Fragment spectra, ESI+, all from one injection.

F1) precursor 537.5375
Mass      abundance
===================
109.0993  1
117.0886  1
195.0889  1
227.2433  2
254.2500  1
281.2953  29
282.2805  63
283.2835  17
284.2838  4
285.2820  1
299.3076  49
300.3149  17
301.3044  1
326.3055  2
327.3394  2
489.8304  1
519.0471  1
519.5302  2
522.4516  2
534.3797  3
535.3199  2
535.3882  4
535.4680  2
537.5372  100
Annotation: [M+H]+ of C34H68N2O2; a weak lead is N-[2-(hexadecanoylamino)ethyl]hexadecanamide, CCCCCCCCCCCCCCCC(=O)NCCNC(=O)CCCCCCCCCCCCCCC or something close to it. RT = 6.0 min.
Peak formulas, by exact mass: 281.2953 C18H37N2+ | 282.2805 C18H36NO+ | 537.5372 C34H69N2O2+ (precursor)
Chance of each structure for C34H68N2O2 [M+H]+: N-[2-(hexadecanoylamino)ethyl]hexadecanamide, CCCCCCCCCCCCCCCC(=O)NCCNC(=O)CCCCCCCCCCCCCCC: 64% | none of these: 36%

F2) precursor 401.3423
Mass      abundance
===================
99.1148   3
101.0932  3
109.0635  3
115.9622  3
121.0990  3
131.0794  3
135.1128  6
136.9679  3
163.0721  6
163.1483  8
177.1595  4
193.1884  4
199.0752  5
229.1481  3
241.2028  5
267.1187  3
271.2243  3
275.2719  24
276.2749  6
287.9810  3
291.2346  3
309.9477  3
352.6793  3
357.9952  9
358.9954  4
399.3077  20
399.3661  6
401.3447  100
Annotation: By mass alone: 163.1483 C12H19+, 131.0794 C5H11N2O2+, 99.1148 C7H15+. RT = 6.1 min

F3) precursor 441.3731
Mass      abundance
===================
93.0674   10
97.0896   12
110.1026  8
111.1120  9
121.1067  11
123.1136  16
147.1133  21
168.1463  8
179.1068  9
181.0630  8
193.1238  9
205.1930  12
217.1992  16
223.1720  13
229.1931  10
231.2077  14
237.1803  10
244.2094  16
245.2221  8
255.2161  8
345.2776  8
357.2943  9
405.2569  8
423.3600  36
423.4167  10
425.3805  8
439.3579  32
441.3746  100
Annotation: The ion is C30H49O2+. RT = 6.1 min

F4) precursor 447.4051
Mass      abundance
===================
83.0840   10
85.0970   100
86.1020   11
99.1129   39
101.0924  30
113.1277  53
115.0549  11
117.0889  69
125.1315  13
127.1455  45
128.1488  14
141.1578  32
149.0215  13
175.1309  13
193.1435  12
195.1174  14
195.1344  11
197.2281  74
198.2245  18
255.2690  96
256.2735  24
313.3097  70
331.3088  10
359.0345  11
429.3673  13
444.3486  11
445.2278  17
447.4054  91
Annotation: Likely formula C26H54O5 ([M+H]+, ion C26H55O5+). RT = 6.1 min

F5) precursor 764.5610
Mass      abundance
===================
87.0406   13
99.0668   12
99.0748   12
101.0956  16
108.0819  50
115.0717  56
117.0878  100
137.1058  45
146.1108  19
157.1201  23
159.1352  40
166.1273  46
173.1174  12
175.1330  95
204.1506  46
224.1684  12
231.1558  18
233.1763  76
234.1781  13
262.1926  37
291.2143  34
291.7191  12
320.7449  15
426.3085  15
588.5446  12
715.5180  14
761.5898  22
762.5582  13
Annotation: Ion formula probably C42H79NNaO9+. Class: Sphingolipids. Another ion of the same compound would help confirm this. RT = 6.2 min.
Peak formulas, by exact mass: 101.0956 C6H13O+ | 108.0819 C7H10N+ | 157.1201 C9H17O2+ | 173.1174 C9H17O3+ | 175.1330 C9H19O3+ | 231.1558 C12H23O4+ | 291.2143 C15H31O5+

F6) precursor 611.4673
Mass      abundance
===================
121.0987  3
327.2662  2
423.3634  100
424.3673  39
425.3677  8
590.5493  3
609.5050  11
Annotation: Likely formula C39H62O5 ([M+H]+, ion C39H63O5+). A better scan would help confirm this. RT = 6.2 min.
Peak formulas, by exact mass: 423.3634 C30H47O+ loss of C9H16O4

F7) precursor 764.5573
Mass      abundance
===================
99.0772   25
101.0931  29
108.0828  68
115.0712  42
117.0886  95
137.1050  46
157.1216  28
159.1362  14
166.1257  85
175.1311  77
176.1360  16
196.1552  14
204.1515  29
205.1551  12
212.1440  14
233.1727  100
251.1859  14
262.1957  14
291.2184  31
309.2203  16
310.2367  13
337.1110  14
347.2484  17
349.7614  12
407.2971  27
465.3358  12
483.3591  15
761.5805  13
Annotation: The ion is C42H79NNaO9+. Another ion of the same compound would help confirm this. RT = 6.2 min

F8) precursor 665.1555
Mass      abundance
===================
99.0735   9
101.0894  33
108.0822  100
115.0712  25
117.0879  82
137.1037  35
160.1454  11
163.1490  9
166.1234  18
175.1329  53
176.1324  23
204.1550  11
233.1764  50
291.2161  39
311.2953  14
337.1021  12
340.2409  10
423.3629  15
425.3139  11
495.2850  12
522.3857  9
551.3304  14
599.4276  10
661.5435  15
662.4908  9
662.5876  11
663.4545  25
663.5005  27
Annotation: By mass alone: 166.1234 C10H16NO+, 163.1490 C12H19+, 160.1454 C7H18N3O+. RT = 6.2 min

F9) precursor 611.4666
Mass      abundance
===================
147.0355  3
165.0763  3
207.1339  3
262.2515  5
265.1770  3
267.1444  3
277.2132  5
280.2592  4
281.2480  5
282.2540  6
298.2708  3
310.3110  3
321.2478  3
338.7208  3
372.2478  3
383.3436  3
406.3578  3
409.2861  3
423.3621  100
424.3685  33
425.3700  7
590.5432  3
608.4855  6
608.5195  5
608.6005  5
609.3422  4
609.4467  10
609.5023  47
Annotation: Likely formula C39H62O5 ([M+H]+, ion C39H63O5+). A better scan would help confirm this. RT = 6.2 min.
Peak formulas, by exact mass: 277.2132 C18H29O2+ | 281.2480 C18H33O2+ | 423.3621 C30H47O+ loss of C9H16O4

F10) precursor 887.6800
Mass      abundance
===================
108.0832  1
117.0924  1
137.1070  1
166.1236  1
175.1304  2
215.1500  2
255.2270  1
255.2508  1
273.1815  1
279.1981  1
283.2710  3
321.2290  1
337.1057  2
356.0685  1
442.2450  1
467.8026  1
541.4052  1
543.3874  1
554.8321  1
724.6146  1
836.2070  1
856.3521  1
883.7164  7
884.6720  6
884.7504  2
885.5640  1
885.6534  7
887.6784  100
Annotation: By mass alone: 166.1236 C10H16NO+, 137.1070 C8H13N2+. RT = 6.3 min

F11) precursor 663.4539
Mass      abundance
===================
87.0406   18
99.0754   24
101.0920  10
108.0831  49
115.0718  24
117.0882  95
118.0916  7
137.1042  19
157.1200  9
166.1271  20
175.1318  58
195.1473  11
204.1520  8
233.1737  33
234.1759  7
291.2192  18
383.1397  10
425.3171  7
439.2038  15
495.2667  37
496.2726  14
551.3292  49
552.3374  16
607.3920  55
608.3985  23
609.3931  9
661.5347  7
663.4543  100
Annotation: The ion is C42H64O4P+. A better scan would help confirm this. RT = 6.4 min

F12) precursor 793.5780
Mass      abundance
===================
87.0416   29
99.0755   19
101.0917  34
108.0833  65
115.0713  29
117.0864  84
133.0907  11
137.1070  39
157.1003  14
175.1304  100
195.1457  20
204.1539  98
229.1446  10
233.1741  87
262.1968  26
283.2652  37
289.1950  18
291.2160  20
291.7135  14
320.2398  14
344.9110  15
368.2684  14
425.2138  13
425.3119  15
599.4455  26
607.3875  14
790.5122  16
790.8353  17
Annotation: Ion formula probably C46H82O8P+. Another ion of the same compound would help confirm this. Some main peaks are unassigned, so the spectrum may be mixed. RT = 6.4 min

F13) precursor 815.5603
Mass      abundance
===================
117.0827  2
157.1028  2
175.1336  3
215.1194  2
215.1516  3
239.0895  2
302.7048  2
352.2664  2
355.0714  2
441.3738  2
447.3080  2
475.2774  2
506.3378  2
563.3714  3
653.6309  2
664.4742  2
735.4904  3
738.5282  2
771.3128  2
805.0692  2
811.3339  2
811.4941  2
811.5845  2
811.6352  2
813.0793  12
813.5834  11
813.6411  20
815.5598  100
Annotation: Ion formula probably C46H81NaO8P+. Another ion of the same compound would help confirm this. RT = 6.4 min

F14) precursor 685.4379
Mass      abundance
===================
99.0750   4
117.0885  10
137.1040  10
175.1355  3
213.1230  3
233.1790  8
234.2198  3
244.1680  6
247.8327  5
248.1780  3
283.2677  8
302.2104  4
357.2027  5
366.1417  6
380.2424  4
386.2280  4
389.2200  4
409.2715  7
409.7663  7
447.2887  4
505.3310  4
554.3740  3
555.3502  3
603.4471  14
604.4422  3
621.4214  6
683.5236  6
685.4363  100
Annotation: The ion is C42H63NaO4P+. Another ion of the same compound would help confirm this. RT = 6.4 min

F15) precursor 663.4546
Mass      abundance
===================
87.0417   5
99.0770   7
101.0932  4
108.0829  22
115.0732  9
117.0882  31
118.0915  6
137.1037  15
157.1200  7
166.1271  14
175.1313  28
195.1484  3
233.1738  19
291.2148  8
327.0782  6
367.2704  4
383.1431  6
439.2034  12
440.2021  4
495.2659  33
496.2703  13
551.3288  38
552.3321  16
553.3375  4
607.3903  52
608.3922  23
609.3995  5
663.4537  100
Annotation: Tentatively Tris(2,4-di-tert-butylphenyl)phosphate, CC(C)(C)c1ccc(OP(=O)(Oc2ccc(C(C)(C)C)cc2C(C)(C)C)Oc2ccc(C(C)(C)C)cc2C(C)(C)C)c(C(C)(C)C)c1 (C42H63O4P, [M+H]+). RT = 6.4 min.
Peak formulas, by exact mass: 383.1431 C22H24O4P+ | 439.2034 C26H32O4P+ | 495.2659 C30H40O4P+ loss of C12H24 | 551.3288 C34H48O4P+ loss of C8H16 | 607.3903 C38H56O4P+ loss of C4H8 | 609.3995 C38H58O4P+ loss of C4H6 | 663.4537 C42H64O4P+ (precursor)
Chance of each structure for C42H63O4P [M+H]+: Tris(2,4-di-tert-butylphenyl)phosphate, CC(C)(C)c1ccc(OP(=O)(Oc2ccc(C(C)(C)C)cc2C(C)(C)C)Oc2ccc(C(C)(C)C)cc2C(C)(C)C)c(C(C)(C)C)c1: 52% | tris(2,5-ditert-butylphenyl) phosphate, CC(C)(C)c1ccc(C(C)(C)C)c(OP(=O)(Oc2cc(C(C)(C)C)ccc2C(C)(C)C)Oc2cc(C(C)(C)C)ccc2C(C)(C)C)c1: 5% | tris(2,6-ditert-butylphenyl) phosphate, CC(C)(C)c1cccc(C(C)(C)C)c1OP(=O)(Oc1c(C(C)(C)C)cccc1C(C)(C)C)Oc1c(C(C)(C)C)cccc1C(C)(C)C: 5% | tris(3,5-ditert-butylphenyl) phosphate, CC(C)(C)c1cc(OP(=O)(Oc2cc(C(C)(C)C)cc(C(C)(C)C)c2)Oc2cc(C(C)(C)C)cc(C(C)(C)C)c2)cc(C(C)(C)C)c1: 4% | tris(3,4-ditert-butylphenyl) phosphate, CC(C)(C)c1ccc(OP(=O)(Oc2ccc(C(C)(C)C)c(C(C)(C)C)c2)Oc2ccc(C(C)(C)C)c(C(C)(C)C)c2)cc1C(C)(C)C: 4% | none of these: 30%

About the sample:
Organism: Homo sapiens
Instrument: maXis
Material: skin
Clinical group: healthy
Data set: DrugMetabolism
Accession: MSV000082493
